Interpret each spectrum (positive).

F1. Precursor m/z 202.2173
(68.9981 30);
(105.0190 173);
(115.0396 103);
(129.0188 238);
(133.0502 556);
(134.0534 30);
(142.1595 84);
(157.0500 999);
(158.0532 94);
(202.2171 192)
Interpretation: Ion formula probably C12H28NO+. The call may need more than this one scan. Some main peaks are unassigned, so the spectrum may be mixed. Elutes at 8.7 min.

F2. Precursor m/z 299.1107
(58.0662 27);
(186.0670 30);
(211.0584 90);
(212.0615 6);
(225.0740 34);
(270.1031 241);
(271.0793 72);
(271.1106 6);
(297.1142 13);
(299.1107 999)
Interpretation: Ion formula C12H20NaO7+; adduct and structure open. Elutes at 8.8 min.

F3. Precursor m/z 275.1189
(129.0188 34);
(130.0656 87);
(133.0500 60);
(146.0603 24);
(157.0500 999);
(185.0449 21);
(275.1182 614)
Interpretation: By mass alone: 130.0656 C9H8N+. Elutes at 8.8 min.

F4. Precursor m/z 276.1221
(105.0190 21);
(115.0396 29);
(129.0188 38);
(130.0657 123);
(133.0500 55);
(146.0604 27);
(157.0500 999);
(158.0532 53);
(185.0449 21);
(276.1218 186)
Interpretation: Ion formula probably C13H19NNaO4+. Elutes at 8.8 min.
Annotated peaks: 130.0657: C9H8N+ loss of C4H11NaO4; 133.0500: C5H9O4+ loss of C8H10NNa; 276.1218: precursor

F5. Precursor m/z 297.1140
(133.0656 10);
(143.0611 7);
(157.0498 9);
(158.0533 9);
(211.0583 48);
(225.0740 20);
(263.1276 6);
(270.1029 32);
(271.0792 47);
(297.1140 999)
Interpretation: Mass differences fit HCN to 270.1029, H2S to 263.1276. By mass alone: 143.0611 C9H7N2+. Elutes at 8.9 min.

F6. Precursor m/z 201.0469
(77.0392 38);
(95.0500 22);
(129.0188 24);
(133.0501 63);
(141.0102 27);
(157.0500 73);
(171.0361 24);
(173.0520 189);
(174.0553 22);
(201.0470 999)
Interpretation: Ion formula probably C12H10OP+. A better scan would help confirm this. Elutes at 9.0 min.

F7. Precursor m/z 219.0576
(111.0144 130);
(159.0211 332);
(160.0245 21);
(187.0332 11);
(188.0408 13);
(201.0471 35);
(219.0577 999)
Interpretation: Ion formula probably C12H12O2P+. Elutes at 9.0 min.

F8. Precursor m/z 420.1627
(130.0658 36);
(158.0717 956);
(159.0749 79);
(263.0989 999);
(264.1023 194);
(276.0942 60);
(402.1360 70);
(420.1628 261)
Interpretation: By mass alone: 158.0717 C9H8N3+. Ranked ion formulas (unconfirmed): C20H27ClN5OS+ 0.17. Elutes at 9.1 min.

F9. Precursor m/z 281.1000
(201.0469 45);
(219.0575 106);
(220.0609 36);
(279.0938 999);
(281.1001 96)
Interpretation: Ion formula probably C12H18NaO6+. This ion alone may not settle the call. Some main peaks are unassigned, so the spectrum may be mixed. Elutes at 9.2 min.

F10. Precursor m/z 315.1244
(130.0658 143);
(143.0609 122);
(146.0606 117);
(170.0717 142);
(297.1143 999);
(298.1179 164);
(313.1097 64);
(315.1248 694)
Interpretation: Likely formula C19H14N4O ([M+H]+, ion C19H15N4O+). Elutes at 9.2 min.
Annotated peaks: 130.0658: C9H8N+ loss of C10H7N3O; 143.0609: C9H7N2+ loss of C10H8N2O; 146.0606: C9H8NO+ loss of C10H7N3; 170.0717: C10H8N3+ loss of C9H7NO; 297.1143: C19H13N4+ loss of H2O; 315.1248: precursor
Structure candidates for C19H14N4O [M+H]+, most likely first: O=C(NNc1ccc2ccccc2n1)c1ccc2ccccc2n1 (in silico): 0.16; not listed: 0.84

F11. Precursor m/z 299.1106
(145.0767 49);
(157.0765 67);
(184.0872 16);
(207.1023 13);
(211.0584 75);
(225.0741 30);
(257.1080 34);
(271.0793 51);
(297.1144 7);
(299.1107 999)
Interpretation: [M+Na]+ of C12H20O7, probably Triethyl citrate, CCOC(=O)CC(O)(CC(=O)OCC)C(=O)OCC. Elutes at 9.3 min.
Annotated peaks: 207.1023: C12H15O3+ loss of H5NaO4; 211.0584: C8H12NaO5+ loss of C4H8O2; 225.0741: C9H14NaO5+ loss of C3H6O2; 271.0793: C10H16NaO7+ loss of C2H4; 299.1107: precursor
Structure candidates for C12H20O7 [M+Na]+, most likely first: Triethyl citrate, CCOC(=O)CC(O)(CC(=O)OCC)C(=O)OCC: 0.84; not listed: 0.16

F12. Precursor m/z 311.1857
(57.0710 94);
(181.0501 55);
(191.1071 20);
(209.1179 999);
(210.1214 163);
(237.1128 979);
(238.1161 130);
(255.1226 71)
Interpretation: Likely formula C17H26O5 ([M+H]+, ion C17H27O5+). Elutes at 9.4 min.
Annotated peaks: 57.0710: C4H9+; 181.0501: C9H9O4+ loss of C8H18O; 209.1179: C12H17O3+ loss of C5H10O2; 237.1128: C13H17O4+ loss of C4H10O

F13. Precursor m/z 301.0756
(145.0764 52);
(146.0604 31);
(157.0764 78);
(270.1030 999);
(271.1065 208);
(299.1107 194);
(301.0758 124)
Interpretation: Ion formula probably C18H15NaOP+. This ion alone may not settle the call. Elutes at 9.5 min.

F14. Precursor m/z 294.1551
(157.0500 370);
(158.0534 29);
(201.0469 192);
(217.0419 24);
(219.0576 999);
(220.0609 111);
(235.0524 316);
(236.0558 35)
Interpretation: Ion formula C12H24NO7+; adduct and structure open. Some main peaks are unassigned, so the spectrum may be mixed. Elutes at 9.5 min.

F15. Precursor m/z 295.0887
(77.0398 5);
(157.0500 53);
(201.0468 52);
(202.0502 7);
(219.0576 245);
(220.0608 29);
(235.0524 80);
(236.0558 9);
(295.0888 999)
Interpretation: [M+H]+ of C18H15O2P, probably O=P(Oc1ccccc1)(c1ccccc1)c1ccccc1. Elutes at 9.5 min.
Annotated peaks: 219.0576: C12H12O2P+ loss of C6H4; 295.0888: precursor
Structure candidates for C18H15O2P [M+H]+, most likely first: O=P(Oc1ccccc1)(c1ccccc1)c1ccccc1: 0.74; not listed: 0.26

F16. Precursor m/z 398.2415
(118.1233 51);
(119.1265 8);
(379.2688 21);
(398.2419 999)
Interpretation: Tentatively CC(C)(C)C(=O)Nc1cc(NC(=O)C(C)(C)C)cc(NC(=O)C(C)(C)C)c1 (C21H33N3O3, [M+Na]+). This ion alone may not settle the call. Elutes at 9.6 min.
Annotated peaks: 118.1233: C6H16NO+; 398.2419: precursor

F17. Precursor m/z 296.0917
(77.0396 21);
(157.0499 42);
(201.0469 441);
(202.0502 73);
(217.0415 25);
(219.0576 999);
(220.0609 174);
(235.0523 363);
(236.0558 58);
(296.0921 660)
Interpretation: Tentatively O=P(Oc1ccccc1)(c1ccccc1)c1ccccc1 (C18H15O2P, [M+H]+). The selected precursor is its M+1 isotope peak. Elutes at 9.6 min.

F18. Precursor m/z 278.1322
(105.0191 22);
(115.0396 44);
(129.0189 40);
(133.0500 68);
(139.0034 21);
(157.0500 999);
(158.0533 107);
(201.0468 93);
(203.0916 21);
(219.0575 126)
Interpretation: [M+H]+ of C12H20O7, probably Triethyl citrate, CCOC(=O)CC(O)(CC(=O)OCC)C(=O)OCC. The selected precursor is its M+1 isotope peak. Elutes at 9.6 min.

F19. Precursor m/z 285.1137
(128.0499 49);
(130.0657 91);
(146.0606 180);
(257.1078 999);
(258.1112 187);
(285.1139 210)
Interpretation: Ion formula probably C18H13N4+. Elutes at 9.7 min.

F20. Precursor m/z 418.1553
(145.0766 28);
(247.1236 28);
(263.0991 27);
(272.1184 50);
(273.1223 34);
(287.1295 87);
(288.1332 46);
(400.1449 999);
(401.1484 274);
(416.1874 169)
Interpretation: Mass differences fit H2O to 400.1449. Elutes at 9.8 min.

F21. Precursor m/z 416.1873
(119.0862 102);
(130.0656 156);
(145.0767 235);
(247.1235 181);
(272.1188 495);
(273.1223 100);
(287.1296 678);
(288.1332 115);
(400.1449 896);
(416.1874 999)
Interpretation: By mass alone: 145.0767 C9H9N2+, 130.0656 C9H8N+, 119.0862 C9H11+. Possible markers: 130.0656 (indole methylene). Elutes at 9.8 min.

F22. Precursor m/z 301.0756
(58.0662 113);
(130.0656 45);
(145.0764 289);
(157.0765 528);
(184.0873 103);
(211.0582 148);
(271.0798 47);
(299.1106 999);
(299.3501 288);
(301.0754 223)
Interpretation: Ion formula probably C18H15NaOP+. This ion alone may not settle the call. Some main peaks are unassigned, so the spectrum may be mixed. Elutes at 9.9 min.

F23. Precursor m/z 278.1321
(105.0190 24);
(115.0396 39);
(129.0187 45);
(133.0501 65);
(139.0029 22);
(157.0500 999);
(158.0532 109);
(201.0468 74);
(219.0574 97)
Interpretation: [M+H]+ of C12H20O7, probably Triethyl citrate, CCOC(=O)CC(O)(CC(=O)OCC)C(=O)OCC. The selected precursor is its M+1 isotope peak. Elutes at 10.0 min.

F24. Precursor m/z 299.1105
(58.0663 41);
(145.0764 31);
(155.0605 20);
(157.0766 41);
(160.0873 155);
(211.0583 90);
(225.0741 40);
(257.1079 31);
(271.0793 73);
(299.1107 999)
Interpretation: [M+Na]+ of C12H20O7, probably Triethyl citrate, CCOC(=O)CC(O)(CC(=O)OCC)C(=O)OCC. Elutes at 10.1 min.
Annotated peaks: 211.0583: C8H12NaO5+ loss of C4H8O2; 225.0741: C9H14NaO5+ loss of C3H6O2; 271.0793: C10H16NaO7+ loss of C2H4; 299.1107: precursor
Structure candidates for C12H20O7 [M+Na]+, most likely first: Triethyl citrate, CCOC(=O)CC(O)(CC(=O)OCC)C(=O)OCC: 0.78; not listed: 0.22

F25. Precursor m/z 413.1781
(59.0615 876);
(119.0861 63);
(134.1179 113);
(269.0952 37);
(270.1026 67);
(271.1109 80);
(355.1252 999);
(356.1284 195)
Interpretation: By mass alone: 134.1179 C6H16NO2+, 119.0861 C9H11+. Elutes at 10.1 min.

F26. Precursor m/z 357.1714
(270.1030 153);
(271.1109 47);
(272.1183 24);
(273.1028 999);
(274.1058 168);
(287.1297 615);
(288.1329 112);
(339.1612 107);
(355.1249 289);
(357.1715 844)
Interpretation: Mass differences fit H2O to 339.1612. Ranked ion formulas (unconfirmed): C22H21N4O+ 0.72. The first would be C22H20N4O as [M+H]+. If C22H21N4O+: peaks explained: 339.1612 C22H19N4+, 287.1297 C18H15N4+, 273.1028 C18H13N2O+, 270.1030 C18H12N3+. Elutes at 10.1 min.

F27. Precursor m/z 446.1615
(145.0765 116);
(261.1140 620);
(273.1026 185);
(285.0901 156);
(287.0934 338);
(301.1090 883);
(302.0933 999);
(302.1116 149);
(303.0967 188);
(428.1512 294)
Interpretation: Mass differences fit H2O to 428.1512. By mass alone: 145.0765 C9H9N2+. Ranked ion formulas (unconfirmed): C19H24N7O4S+ 0.08. Elutes at 10.3 min.

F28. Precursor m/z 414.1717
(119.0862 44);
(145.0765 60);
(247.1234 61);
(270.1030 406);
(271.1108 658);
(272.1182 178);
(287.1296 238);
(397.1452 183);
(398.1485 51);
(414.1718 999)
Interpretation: Mass differences fit NH3 to 397.1452. By mass alone: 145.0765 C9H9N2+, 119.0862 C9H11+. Ranked ion formulas (unconfirmed): C24H26ClN3Na+ 0.21. Elutes at 10.3 min.

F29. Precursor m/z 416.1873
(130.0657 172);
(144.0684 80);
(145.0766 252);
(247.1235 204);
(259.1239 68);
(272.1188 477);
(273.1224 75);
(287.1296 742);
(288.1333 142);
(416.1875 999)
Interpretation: By mass alone: 145.0766 C9H9N2+, 130.0657 C9H8N+. Possible markers: 130.0657 (indole methylene). Elutes at 10.5 min.

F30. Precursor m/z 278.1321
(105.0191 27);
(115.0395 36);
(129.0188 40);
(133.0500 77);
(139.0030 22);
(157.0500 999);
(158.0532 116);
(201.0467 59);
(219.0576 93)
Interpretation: [M+H]+ of C12H20O7, probably Triethyl citrate, CCOC(=O)CC(O)(CC(=O)OCC)C(=O)OCC. Class: Carboxylic acids and derivatives. The selected precursor is its M+1 isotope peak. Elutes at 10.5 min.

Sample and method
Source: Homo sapiens
Mass spectrometer: Q Exactive
Material: cultured cells
Data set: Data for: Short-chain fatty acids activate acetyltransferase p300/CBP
